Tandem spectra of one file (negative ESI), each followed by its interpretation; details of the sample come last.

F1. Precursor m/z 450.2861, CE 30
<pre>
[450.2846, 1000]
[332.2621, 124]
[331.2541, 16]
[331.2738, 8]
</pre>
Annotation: Ion formula probably C26H36N5O2-. RT = 0.8 min

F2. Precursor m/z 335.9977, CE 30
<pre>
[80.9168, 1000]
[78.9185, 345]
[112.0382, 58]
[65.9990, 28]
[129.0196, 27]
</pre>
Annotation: Likely inorganic or metal-containing ion. Estimated probability 0.80. RT = 0.8 min

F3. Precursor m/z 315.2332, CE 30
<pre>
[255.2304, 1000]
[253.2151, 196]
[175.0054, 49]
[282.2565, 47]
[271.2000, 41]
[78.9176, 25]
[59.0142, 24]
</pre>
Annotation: Tentatively the lipid FA 18:2 methyl ester (C19H34O2, [M+Na-2H]-). Another ion of the same compound would help confirm this. Estimated probability 0.54. RT = 0.8 min.
Annotated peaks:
  255.2304 = C16H31O2- loss of C3HNa

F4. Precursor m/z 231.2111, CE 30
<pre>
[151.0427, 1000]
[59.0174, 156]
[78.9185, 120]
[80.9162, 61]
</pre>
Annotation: The ion is C17H27-. Another ion of the same compound would help confirm this. Much of the strong signal is not assigned to this ion. RT = 0.8 min

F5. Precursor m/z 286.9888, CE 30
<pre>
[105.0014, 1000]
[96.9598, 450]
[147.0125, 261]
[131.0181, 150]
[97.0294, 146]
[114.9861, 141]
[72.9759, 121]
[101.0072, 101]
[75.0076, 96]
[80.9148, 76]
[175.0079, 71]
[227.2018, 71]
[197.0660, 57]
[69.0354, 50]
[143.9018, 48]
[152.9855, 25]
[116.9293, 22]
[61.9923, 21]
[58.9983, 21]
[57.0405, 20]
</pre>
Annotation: Low-mass fragments fit 75.0076 C2H3O3-. Candidate ion formulas, none certain: C7H11O8S2-, score 0.40. RT = 0.8 min

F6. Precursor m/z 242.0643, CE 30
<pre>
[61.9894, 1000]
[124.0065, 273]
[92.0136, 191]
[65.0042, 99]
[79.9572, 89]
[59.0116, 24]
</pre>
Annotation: Ion formula probably C10H12NO6-. This scan alone may not settle the call. Estimated probability 0.70. RT = 0.7 min.
Annotated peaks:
  65.0042 = C4HO-

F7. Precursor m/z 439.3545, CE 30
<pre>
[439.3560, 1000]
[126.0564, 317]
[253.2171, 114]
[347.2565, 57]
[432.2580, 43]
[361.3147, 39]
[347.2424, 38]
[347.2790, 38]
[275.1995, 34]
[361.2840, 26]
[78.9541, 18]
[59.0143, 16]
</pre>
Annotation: Candidate ion formulas, none certain: C25H47N2O4-, score 0.40. RT = 0.8 min

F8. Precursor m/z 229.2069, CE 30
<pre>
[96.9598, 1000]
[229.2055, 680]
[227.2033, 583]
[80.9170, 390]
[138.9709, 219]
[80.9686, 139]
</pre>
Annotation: Ion formula probably C14H27O2-. What was isolated is the M+2 isotope of that ion. RT = 0.9 min

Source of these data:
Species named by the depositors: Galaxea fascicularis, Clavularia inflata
Mass spectrometer: ABI Sciex 6600 TripleTOF
Method: HILIC, negative mode
Material: whole coral holobiont
Treatment: heat stress (33 °C)
Time: 72 h
Sample: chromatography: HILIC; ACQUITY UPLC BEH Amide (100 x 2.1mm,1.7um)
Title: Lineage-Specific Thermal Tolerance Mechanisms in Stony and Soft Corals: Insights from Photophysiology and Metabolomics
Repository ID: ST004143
